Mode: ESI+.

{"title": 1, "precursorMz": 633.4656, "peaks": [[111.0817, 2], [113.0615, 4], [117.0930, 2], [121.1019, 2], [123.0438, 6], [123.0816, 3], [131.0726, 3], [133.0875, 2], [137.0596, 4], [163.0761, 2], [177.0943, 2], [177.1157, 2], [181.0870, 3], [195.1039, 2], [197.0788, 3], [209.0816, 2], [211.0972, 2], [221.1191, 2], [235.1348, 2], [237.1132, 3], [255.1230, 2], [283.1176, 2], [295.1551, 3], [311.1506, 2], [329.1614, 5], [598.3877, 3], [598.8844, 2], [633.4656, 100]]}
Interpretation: By mass alone: 121.1019 C9H13+. No confident formula. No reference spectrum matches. Retention 439 s.

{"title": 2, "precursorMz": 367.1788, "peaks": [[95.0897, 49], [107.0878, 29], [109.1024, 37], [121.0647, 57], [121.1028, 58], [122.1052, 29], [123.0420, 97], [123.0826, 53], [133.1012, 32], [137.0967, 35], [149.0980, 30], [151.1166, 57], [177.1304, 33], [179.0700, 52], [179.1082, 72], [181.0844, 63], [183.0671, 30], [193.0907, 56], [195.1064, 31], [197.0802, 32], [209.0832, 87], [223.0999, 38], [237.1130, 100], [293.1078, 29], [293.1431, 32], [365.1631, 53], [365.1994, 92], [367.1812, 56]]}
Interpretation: By mass alone: 133.1012 C10H13+. No confident formula. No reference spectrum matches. Retention 444 s.

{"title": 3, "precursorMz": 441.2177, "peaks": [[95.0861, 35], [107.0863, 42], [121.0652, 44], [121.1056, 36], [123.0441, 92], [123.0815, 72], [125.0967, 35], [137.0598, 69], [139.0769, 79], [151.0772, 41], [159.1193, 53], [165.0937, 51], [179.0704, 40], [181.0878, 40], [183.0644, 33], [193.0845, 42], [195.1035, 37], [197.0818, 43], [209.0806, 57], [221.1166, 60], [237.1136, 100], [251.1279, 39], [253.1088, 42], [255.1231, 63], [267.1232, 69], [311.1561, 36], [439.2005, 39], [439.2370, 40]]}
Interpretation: By mass alone: 107.0863 C8H11+, 95.0861 C7H11+. No confident formula. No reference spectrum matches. Retention 448 s.

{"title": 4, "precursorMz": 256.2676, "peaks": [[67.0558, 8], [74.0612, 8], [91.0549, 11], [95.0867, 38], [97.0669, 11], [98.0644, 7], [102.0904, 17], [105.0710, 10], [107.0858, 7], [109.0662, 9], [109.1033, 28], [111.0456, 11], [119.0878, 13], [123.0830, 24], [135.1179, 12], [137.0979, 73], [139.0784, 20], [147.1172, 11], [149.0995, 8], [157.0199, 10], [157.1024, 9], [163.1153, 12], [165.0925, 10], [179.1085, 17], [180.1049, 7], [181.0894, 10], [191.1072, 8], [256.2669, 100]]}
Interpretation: No confident formula. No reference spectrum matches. Retention 459 s.

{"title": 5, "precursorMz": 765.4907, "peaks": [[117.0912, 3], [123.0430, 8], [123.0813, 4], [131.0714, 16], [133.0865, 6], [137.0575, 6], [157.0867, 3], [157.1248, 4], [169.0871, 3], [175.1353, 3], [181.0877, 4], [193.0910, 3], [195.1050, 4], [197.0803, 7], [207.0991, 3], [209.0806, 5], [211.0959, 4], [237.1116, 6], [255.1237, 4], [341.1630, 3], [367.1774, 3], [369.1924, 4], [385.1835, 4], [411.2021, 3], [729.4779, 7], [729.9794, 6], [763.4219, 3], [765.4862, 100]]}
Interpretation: No confident formula. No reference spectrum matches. Retention 474 s.

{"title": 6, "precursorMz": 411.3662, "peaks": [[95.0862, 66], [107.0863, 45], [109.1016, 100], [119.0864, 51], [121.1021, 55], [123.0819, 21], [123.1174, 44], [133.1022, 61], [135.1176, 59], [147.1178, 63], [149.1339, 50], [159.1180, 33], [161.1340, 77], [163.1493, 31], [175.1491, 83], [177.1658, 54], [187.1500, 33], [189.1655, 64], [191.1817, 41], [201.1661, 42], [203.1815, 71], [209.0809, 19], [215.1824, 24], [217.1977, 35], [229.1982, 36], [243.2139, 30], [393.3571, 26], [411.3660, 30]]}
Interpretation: Best ion formula, uncertain: C29H47O+. A better scan would help confirm this. Retention 475 s.

{"title": 7, "precursorMz": 411.3658, "peaks": [[95.0861, 83, "C7H11+"], [107.0858, 65, "C8H11+"], [109.1017, 100, "C8H13+"], [119.0862, 47, "C9H11+"], [121.1015, 72, "C9H13+"], [123.1170, 45, "C9H15+"], [133.1018, 78, "C10H13+"], [135.1180, 74], [147.1176, 68, "C11H15+"], [149.1339, 67], [159.1176, 27, "C12H15+"], [161.1337, 83], [163.1491, 49, "C12H19+"], [173.1329, 24, "C13H17+"], [175.1495, 91], [177.1649, 56], [187.1493, 32, "C14H19+"], [189.1652, 69], [191.1802, 56, "C14H23+"], [201.1656, 40], [203.1808, 90], [215.1806, 46, "C16H23+"], [217.1972, 28], [229.1968, 27], [243.2137, 27], [257.2292, 23], [393.3547, 31], [411.3655, 34]]}
Interpretation: Best ion formula, uncertain: C29H47O+. A better scan would help confirm this. Retention 477 s.
Candidates for C29H46O [M+H]+, with the chance of each: 0.18 CC1(C)CCC2CCC3(C)C(=CCC4C5(C)CCC(=O)C(C)(C)C5CCC43C)C2C1; 0.82 not listed

{"title": 8, "precursorMz": 427.3605, "peaks": [[97.0666, 16], [109.1020, 20, "C8H13+"], [111.0809, 14, "C7H11O+"], [119.0863, 22, "C9H11+"], [121.1005, 27, "C9H13+"], [123.0421, 24, "C7H7O2+"], [123.0814, 28], [123.1171, 15, "C9H15+"], [133.1026, 19], [137.0575, 14, "C8H9O2+"], [137.0962, 17, "C9H13O+"], [145.1008, 16, "C11H13+"], [147.1171, 16, "C11H15+"], [149.0972, 18], [161.1321, 23, "C12H17+"], [163.1141, 15], [165.0919, 100, "C10H13O2+"], [175.1495, 19], [177.0917, 31, "C11H13O2+"], [179.0705, 22], [181.0840, 27], [189.1665, 18], [201.1659, 22], [203.1827, 13], [205.1239, 18], [223.0940, 14], [237.1105, 28], [409.3453, 14, "C29H45O+"]]}
Interpretation: Best ion formula, uncertain: C29H47O2+. A better scan would help confirm this. Retention 485 s.
Candidates for C29H46O2 [M+H]+, with the chance of each: 0.37 CC(C)=CCCC(C)=CCCC(C)CCCC1(C)CCc2c(C)c(O)c(C)c(C)c2O1; 0.03 CC(C)=CCCC(C)=CCCC(C)=CCCC(C)CCc1c(C)c(O)c(C)c(C)c1O; 0.60 not listed

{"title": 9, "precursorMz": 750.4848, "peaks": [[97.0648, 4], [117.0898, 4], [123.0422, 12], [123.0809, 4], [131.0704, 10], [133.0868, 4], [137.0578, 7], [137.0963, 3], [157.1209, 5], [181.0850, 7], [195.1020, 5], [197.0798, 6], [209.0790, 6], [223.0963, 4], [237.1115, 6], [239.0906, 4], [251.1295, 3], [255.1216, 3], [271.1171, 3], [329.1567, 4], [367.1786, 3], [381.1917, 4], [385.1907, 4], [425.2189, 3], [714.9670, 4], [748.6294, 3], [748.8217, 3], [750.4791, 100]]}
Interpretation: No confident formula. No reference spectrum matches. Retention 489 s.

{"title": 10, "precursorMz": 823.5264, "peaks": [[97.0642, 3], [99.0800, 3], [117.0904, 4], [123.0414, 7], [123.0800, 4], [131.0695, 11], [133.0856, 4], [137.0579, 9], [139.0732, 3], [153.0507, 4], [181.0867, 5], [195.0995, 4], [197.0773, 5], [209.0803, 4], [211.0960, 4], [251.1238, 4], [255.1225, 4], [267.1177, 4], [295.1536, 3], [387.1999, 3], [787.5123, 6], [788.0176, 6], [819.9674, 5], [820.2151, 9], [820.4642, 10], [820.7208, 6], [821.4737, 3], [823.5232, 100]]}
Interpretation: No confident formula. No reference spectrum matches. Retention 498 s.

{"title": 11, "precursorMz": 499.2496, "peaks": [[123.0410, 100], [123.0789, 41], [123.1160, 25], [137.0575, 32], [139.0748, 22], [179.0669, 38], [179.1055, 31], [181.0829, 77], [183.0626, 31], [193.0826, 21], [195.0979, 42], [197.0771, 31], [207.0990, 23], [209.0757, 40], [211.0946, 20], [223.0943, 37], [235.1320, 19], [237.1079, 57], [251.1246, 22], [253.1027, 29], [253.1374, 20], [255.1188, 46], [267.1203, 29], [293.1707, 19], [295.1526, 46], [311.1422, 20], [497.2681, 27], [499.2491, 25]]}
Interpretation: Ranked ion formulas (unconfirmed): C23H40NaO10+ (score 0.09, explains 96%). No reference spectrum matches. Retention 555 s.

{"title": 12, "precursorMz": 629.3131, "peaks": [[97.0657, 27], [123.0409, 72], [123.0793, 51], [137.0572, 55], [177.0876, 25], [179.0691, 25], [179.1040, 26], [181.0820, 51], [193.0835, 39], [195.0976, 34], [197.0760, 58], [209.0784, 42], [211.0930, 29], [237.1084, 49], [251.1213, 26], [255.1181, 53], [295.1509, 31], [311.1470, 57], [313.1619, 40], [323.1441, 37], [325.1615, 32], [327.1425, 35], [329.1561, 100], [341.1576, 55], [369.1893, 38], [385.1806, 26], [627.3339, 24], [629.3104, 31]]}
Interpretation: By mass alone: 97.0657 C6H9O+. Ranked ion formulas (unconfirmed): C29H50NaO13+ (score 0.11, explains 100%). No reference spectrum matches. Retention 559 s.

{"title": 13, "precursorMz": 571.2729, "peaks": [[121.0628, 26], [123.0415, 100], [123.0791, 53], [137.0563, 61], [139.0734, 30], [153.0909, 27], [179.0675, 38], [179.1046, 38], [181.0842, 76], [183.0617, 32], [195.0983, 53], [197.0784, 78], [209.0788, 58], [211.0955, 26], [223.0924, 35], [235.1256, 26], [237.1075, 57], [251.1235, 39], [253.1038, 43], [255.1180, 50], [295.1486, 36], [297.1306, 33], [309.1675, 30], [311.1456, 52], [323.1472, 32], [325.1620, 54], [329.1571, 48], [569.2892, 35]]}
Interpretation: Ranked ion formulas (unconfirmed): C26H44NaO12+ (score 0.12, explains 96%). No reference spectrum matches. Retention 560 s.

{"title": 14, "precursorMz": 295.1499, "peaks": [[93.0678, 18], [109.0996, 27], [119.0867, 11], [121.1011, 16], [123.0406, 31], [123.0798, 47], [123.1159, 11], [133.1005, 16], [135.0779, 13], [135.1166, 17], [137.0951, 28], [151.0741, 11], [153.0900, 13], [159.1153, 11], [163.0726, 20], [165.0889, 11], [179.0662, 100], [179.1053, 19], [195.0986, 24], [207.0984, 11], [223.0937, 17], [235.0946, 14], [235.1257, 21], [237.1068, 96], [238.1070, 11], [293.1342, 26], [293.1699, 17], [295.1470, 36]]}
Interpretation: Mass differences fit C2H4O2 to 235.1257. By mass alone: 135.1166 C10H15+, 121.1011 C9H13+. No confident formula. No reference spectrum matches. Retention 563 s.

{"title": 15, "precursorMz": 455.2229, "peaks": [[95.0844, 21, "C7H11+"], [97.0638, 29, "C6H9O+"], [109.0994, 29], [121.0622, 26, "C6H10NaO+"], [123.0408, 100, "C5H8NaO2+"], [123.0793, 46], [123.1157, 19, "C9H15+"], [137.0561, 47, "C6H10NaO2+"], [137.0944, 21], [139.0729, 32, "C6H12NaO2+"], [149.1326, 22, "C11H17+"], [151.0730, 25], [181.0819, 33, "C8H14NaO3+"], [193.0826, 39, "C9H14NaO3+"], [195.0971, 32, "C9H16NaO3+"], [197.0769, 21, "C8H14NaO4+"], [209.0785, 72], [221.1150, 22], [223.0929, 21, "C10H16NaO4+"], [235.1292, 30, "C12H20NaO3+"], [237.1097, 37], [239.0880, 19], [251.0902, 21, "C11H16NaO5+"], [253.1034, 25], [267.1203, 24], [325.1586, 21, "C15H26NaO6+"], [453.2073, 23], [455.2205, 25, "precursor"]]}
Interpretation: Best ion formula, uncertain: C21H36NaO9+. A better scan would help confirm this. Retention 568 s.

{"title": 16, "precursorMz": 455.2232, "peaks": [[95.0837, 31], [109.0650, 20, "C7H9O+"], [109.1001, 22, "C8H13+"], [121.0612, 30, "C6H10NaO+"], [123.0410, 100, "C5H8NaO2+"], [123.0795, 55], [123.1152, 25], [137.0557, 39, "C6H10NaO2+"], [137.0945, 37], [165.0504, 19, "C7H10NaO3+"], [179.1053, 20], [181.0833, 51], [193.0809, 28, "C9H14NaO3+"], [195.0969, 25, "C9H16NaO3+"], [197.0782, 35], [209.0773, 72, "C9H14NaO4+"], [221.1140, 20], [223.0941, 36], [237.1102, 28], [251.1255, 20], [253.1396, 22], [255.1185, 27, "C11H20NaO5+"], [267.1185, 45, "C12H20NaO5+"], [269.1326, 18, "C12H22NaO5+"], [295.1523, 26], [323.1442, 21, "C15H24NaO6+"], [453.2387, 31], [455.2209, 29, "precursor"]]}
Interpretation: Best ion formula, uncertain: C21H36NaO9+. A better scan would help confirm this. Retention 570 s.

{"title": 17, "precursorMz": 441.2089, "peaks": [[95.0855, 27, "C7H11+"], [111.0798, 26, "C7H11O+"], [121.0619, 39, "C6H10NaO+"], [121.1003, 23, "C9H13+"], [123.0410, 100, "C5H8NaO2+"], [123.0799, 65], [124.0833, 23], [133.1031, 23], [137.0565, 43, "C6H10NaO2+"], [137.0955, 26, "C9H13O+"], [139.0745, 24, "C8H11O2+"], [165.0502, 27, "C7H10NaO3+"], [177.0888, 27], [179.0688, 40], [179.1057, 21, "C11H15O2+"], [181.0835, 44], [193.0837, 34], [195.0983, 54, "C9H16NaO3+"], [197.0786, 29], [209.0788, 47], [223.0932, 24], [235.1311, 33], [237.1098, 62], [251.1251, 30], [255.1201, 49], [267.1196, 22], [295.1514, 34, "C14H24NaO5+"], [439.2303, 53]]}
Interpretation: C20H34NaO9+; most likely C20H34O9 as [M+Na]+. No structure assigned. A better scan would help confirm this. Retention 574 s.

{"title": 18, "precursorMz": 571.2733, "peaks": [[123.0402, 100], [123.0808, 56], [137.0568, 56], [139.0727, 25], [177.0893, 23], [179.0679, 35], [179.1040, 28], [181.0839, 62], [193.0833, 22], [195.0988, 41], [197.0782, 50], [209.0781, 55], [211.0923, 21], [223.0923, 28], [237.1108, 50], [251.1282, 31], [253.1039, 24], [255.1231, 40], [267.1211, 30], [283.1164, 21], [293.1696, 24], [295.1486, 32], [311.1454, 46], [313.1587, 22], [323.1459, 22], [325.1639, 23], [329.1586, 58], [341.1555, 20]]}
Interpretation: Ranked ion formulas (unconfirmed): C26H44NaO12+ (score 0.13, explains 100%). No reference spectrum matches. Retention 580 s.

{"title": 19, "precursorMz": 515.2458, "peaks": [[97.0643, 49, "C6H9O+"], [109.0648, 29, "C7H9O+"], [123.0408, 100], [123.0803, 70], [124.0838, 26], [135.1167, 26, "C10H15+"], [137.0568, 47], [137.0961, 28, "C9H13O+"], [139.0733, 36], [165.0509, 25], [179.0676, 31], [179.1041, 31], [181.0831, 79, "C6H9N6O+"], [183.0619, 26], [193.0843, 27], [195.1007, 47, "C11H15O3+"], [197.0780, 54], [209.0795, 57], [211.0937, 26], [237.1101, 70], [251.1271, 24], [255.1206, 45], [256.2637, 28], [267.1218, 50], [295.1505, 30], [325.1585, 31], [512.4990, 29], [513.2684, 33]]}
Interpretation: Best ion formula, uncertain: C21H35N6O9+. The call may need more than this one scan. Retention 582 s.

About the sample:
Organism or sample type: Homo sapiens
Mass spectrometer: maXis
Extract: 90% ethanol, resuspended in 50% methanol
Material: feces (swab extract)
Method: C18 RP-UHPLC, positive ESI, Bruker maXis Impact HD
Project: feeding study
Repository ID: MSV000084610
